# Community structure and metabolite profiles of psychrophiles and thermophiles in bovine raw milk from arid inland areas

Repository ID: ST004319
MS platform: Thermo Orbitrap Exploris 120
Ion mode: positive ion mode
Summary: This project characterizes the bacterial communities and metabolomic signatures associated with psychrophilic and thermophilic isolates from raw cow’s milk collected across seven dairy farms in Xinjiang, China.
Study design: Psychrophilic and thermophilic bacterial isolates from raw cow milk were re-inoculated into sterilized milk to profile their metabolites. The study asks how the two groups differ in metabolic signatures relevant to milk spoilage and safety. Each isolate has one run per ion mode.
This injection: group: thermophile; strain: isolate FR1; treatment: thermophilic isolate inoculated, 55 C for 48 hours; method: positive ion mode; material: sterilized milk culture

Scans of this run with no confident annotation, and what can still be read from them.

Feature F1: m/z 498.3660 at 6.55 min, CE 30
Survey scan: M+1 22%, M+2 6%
strong (>30%): 133.0863 [C6H13O3+] 103.0393 [C4H7O3+] 89.0600 [C4H9O2+] 71.0858 [C5H11+] 57.0700 [C4H9+]
medium (5-30%): 177.1134 [C8H17O4+] 175.0973 [C8H15O4+] 147.0658 [C6H11O4+] 131.0706 [C6H11O3+] 103.0757 [C5H11O2+] 87.0444 [C4H7O2+] 85.1013 [C6H13+] 59.0493 [C3H7O+]
weak (<5%): 209.1415 147.1020 131.1071 [C7H15O2+] 130.0868 121.0857 104.0425 83.0854 73.0650 69.0701
Call: Tentatively CCCCCCCCCCOCCOCCOCCOCCOCCOCCOCC(=O)O or a related isomer (C24H48O9, [M+NH4]+). Confidence 0.59.
Chance of each structure for C24H48O9 [M+NH4]+: 0.59 CCCCCCCCCCOCCOCCOCCOCCOCCOCCOCC(=O)O; 0.41 not listed

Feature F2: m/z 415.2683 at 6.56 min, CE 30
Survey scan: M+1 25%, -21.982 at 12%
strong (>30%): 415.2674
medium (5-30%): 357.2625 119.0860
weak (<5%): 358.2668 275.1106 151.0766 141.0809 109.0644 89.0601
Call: Low-mass fragments fit 119.0860 C9H11+, 89.0601 C4H9O2+. Commonly read as 89.0601 (polyethylene glycol unit), though other structures fit.

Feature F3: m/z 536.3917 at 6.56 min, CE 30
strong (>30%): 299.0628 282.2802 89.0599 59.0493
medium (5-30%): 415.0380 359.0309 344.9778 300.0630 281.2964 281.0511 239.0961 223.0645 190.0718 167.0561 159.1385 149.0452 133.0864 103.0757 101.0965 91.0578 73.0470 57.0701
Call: Low-mass fragments fit 159.1385 C9H19O2+, 149.0452 C5H9O5+, 133.0864 C6H13O3+, 103.0757 C5H11O2+, 101.0965 C6H13O+, 89.0599 C4H9O2+, 59.0493 C3H7O+, 57.0701 C4H9+. Commonly read as 133.0864 (polyethylene glycol unit), 89.0599 (polyethylene glycol unit), though other structures fit. The spectrum may be mixed.

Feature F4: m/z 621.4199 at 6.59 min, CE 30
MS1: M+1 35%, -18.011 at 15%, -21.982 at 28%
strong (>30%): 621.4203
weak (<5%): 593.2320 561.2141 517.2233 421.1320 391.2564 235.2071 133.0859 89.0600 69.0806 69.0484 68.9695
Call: Composition C30H62NaO11+; not identified further. This ion alone may not settle the call.

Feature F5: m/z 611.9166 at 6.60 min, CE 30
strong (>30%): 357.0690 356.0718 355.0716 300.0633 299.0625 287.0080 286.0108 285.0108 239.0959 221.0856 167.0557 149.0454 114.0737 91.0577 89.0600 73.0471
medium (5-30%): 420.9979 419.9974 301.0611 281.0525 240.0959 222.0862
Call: Low-mass fragments fit 89.0600 C4H9O2+. Commonly read as 89.0600 (polyethylene glycol unit), though other structures fit. The spectrum may be mixed.

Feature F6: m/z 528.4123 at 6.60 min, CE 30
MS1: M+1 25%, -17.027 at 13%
strong (>30%): 133.0863 [C6H13O3+] 89.0599 [C4H9O2+]
medium (5-30%): 177.1132 [C8H17O4+] 87.0442 [C4H7O2+] 85.1014 [C6H13+] 71.0858 [C5H11+] 59.0493 [C3H7O+] 57.0701 [C4H9+]
weak (<5%): 371.2231 273.0026 134.0895 131.0710 130.0871 117.0903 103.0755 101.0598 90.0633 83.0858 73.0651 69.0702
Call: [M+NH4]+ of C26H54O9; probably CCCCCCCCCCOCCOCCOCCOCCOCCOCCOCCOCCO or a near isomer. Confidence 0.70.
Chance of each structure for C26H54O9 [M+NH4]+: 0.70 CCCCCCCCCCOCCOCCOCCOCCOCCOCCOCCOCCO; 0.30 not listed

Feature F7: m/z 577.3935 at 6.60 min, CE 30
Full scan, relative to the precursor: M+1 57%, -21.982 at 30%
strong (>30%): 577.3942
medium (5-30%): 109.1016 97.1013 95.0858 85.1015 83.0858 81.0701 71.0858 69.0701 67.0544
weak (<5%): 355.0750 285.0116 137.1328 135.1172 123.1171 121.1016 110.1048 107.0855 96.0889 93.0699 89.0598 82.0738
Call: Tentative formulas, best first: C28H58NaO10+ (score 0.13, explains 87%). Low-mass fragments fit 137.1328 C10H17+, 135.1172 C10H15+, 123.1171 C9H15+, 121.1016 C9H13+, 109.1016 C8H13+, 107.0855 C8H11+, 97.1013 C7H13+, 95.0858 C7H11+, 93.0699 C7H9+, 89.0598 C4H9O2+, 85.1015 C6H13+, 83.0858 C6H11+, 81.0701 C6H9+, 71.0858 C5H11+, 69.0701 C5H9+, 67.0544 C5H7+. Commonly read as 89.0598 (polyethylene glycol unit), though other structures fit.

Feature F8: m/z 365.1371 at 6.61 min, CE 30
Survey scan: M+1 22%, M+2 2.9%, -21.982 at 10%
strong (>30%): 365.1368 [C20H22NaO5+ precursor]
medium (5-30%): 243.0997 [C13H16NaO3+]
weak (<5%): 183.8310 177.2153 173.1021 95.0859 [C7H11+] 92.8955 57.0702 [C4H9+]
Call: Tentative composition C20H22NaO5+. Confidence 0.52.

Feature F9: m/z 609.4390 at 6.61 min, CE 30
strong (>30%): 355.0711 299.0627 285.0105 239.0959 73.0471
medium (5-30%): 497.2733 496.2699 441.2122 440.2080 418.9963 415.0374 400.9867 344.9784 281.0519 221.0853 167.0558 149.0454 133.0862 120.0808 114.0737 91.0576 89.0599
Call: Low-mass fragments fit 133.0862 C6H13O3+, 120.0808 C8H10N+, 89.0599 C4H9O2+. Commonly read as 89.0599 (polyethylene glycol unit), though other structures fit. The spectrum may be mixed.

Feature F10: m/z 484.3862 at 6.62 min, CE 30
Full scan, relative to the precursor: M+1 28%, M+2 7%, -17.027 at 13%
strong (>30%): 133.0863 [C6H13O3+] 89.0599 [C4H9O2+]
medium (5-30%): 177.1126 [C8H17O4+] 85.1014 [C6H13+] 71.0857 [C5H11+] 59.0493 [C3H7O+] 57.0701 [C4H9+]
weak (<5%): 438.6679 283.1769 239.1519 139.1075 134.0896 130.9669 130.0865 117.0914 103.0756 101.0963 99.1171 90.0631 87.0445 83.0860 73.0652
Call: Tentatively CCCCCCCCCCOCCOCCOCCOCCOCCOCCOCCO or a related isomer (C24H50O8, [M+NH4]+). Confidence 0.66.
Chance of each structure for C24H50O8 [M+NH4]+: 0.66 CCCCCCCCCCOCCOCCOCCOCCOCCOCCOCCO; 0.34 not listed

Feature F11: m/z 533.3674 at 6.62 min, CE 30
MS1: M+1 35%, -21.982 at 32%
strong (>30%): 533.3667 [C26H54NaO9+ precursor]
weak (<5%): 133.0864 [C6H13O3+] 89.0599 [C4H9O2+] 85.1014 [C6H13+] 83.0854 [C6H11+] 69.0704 [C5H9+] 59.0491 [C3H7O+]
Call: Tentatively CCCCCCCCCCOCCOCCOCCOCCOCCOCCOCCOCCO or a related isomer (C26H54O9, [M+Na]+). This ion alone may not settle the call. Confidence 0.66.

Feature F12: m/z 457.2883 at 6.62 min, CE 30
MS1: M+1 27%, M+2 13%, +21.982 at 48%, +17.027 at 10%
strong (>30%): 401.2249 [C24H34O3P+] 345.1624 [C20H26O3P+]
medium (5-30%): 402.2285
weak (<5%): 346.1662 289.0999 57.0700
Call: Tentative composition C28H42O3P+. Confidence 0.71.
Chance of each structure for C28H41O3P [M+H]+: 0.27 CC(C)(C)c1cc(C(C)(C)C)c2op(O)oc3c(C(C)(C)C)cc(C(C)(C)C)cc3c2c1; 0.73 not listed

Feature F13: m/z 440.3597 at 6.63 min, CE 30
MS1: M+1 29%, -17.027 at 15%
strong (>30%): 133.0863 [C6H13O3+] 89.0600 [C4H9O2+]
medium (5-30%): 177.1123 [C8H17O4+] 130.0868 85.1014 [C6H13+] 71.0857 [C5H11+] 57.0701 [C4H9+]
weak (<5%): 283.1769 [C12H27O7+] 239.1502 214.7828 201.0302 195.1233 175.0962 90.0632 87.0444 59.0494 [C3H7O+]
Call: Tentatively CCCCCCCCCCOCCOCCOCCOCCOCCOCCO or a related isomer (C22H46O7, [M+NH4]+). Confidence 0.62.
Chance of each structure for C22H46O7 [M+NH4]+: 0.62 CCCCCCCCCCOCCOCCOCCOCCOCCOCCO; 0.06 CC(C)CCCCCCCOCCOCCOCCOCCOCCOCCO; 0.32 not listed

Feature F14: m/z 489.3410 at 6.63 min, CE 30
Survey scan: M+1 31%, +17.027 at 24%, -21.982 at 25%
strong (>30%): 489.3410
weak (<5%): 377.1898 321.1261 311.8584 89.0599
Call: Composition C24H50NaO8+; not identified further. This ion alone may not settle the call.

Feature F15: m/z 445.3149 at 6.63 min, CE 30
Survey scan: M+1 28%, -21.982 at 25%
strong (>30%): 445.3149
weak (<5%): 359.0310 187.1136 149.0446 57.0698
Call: Composition C22H46NaO7+; not identified further. This ion alone may not settle the call.

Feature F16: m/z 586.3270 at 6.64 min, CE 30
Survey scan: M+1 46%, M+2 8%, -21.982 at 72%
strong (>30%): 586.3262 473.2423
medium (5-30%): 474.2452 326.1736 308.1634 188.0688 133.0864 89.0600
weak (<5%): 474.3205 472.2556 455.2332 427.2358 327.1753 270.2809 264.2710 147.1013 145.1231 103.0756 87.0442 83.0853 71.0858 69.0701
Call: Low-mass fragments fit 133.0864 C6H13O3+, 89.0600 C4H9O2+. Commonly read as 89.0600 (polyethylene glycol unit), though other structures fit.

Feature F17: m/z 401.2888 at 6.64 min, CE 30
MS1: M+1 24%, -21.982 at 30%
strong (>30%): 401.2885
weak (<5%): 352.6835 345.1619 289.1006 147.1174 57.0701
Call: Composition C20H42NaO6+; not identified further. This ion alone may not settle the call.

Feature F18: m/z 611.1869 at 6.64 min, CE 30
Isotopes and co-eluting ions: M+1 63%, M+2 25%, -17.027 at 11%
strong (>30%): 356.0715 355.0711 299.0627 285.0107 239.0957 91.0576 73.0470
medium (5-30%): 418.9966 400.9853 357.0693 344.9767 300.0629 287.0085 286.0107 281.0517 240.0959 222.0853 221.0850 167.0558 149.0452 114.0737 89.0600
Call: Low-mass fragments fit 149.0452 C5H9O5+, 89.0600 C4H9O2+.

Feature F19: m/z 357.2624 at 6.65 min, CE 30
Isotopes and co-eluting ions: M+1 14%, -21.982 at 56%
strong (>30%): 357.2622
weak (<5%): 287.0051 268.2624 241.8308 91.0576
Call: Composition C18H38NaO5+; not identified further. This ion alone may not settle the call.

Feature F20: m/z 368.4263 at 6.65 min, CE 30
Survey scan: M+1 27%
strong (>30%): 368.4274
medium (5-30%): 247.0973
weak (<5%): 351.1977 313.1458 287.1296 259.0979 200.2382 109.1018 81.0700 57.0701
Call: Tentative composition C25H54N+.

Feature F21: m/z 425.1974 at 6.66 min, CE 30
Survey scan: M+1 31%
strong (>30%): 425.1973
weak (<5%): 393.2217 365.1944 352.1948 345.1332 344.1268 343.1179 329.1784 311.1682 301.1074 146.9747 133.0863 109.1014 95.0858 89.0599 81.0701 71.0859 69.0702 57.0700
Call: Low-mass fragments fit 133.0863 C6H13O3+, 109.1014 C8H13+, 95.0858 C7H11+, 89.0599 C4H9O2+, 81.0701 C6H9+, 71.0859 C5H11+, 69.0702 C5H9+, 57.0700 C4H9+. Commonly read as 133.0863 (polyethylene glycol unit), 89.0599 (polyethylene glycol unit), though other structures fit.

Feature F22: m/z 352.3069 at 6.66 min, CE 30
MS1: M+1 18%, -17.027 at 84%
strong (>30%): 329.1786 311.1683 195.1243 133.0865 95.0861 [C7H11+] 89.0600 85.1013 [C6H13+] 71.0856 [C5H11+] 69.0702 [C5H9+] 67.0546 [C5H7+] 57.0701 [C4H9+]
medium (5-30%): 328.1812 322.0426 237.7596 177.1125 151.0969 [C6H15O4+] 150.9361 109.1015 [C8H13+] 97.1017 [C7H13+] 83.0857 [C6H11+] 81.0702 [C6H9+] 55.0544 [C4H7+]
Call: Tentatively 2-[2-[2-(2-decoxyethoxy)ethoxy]ethoxy]ethanol, CCCCCCCCCCOCCOCCOCCOCCO or a related isomer (C18H38O5, [M+NH4]+). Confidence 0.51.
Chance of each structure for C18H38O5 [M+NH4]+: 0.44 2-[2-[2-(2-decoxyethoxy)ethoxy]ethoxy]ethanol, CCCCCCCCCCOCCOCCOCCOCCO; 0.04 2-[2-[2-[2-(8-methylnonoxy)ethoxy]ethoxy]ethoxy]ethanol, CC(C)CCCCCCCOCCOCCOCCOCCO; 0.52 not listed
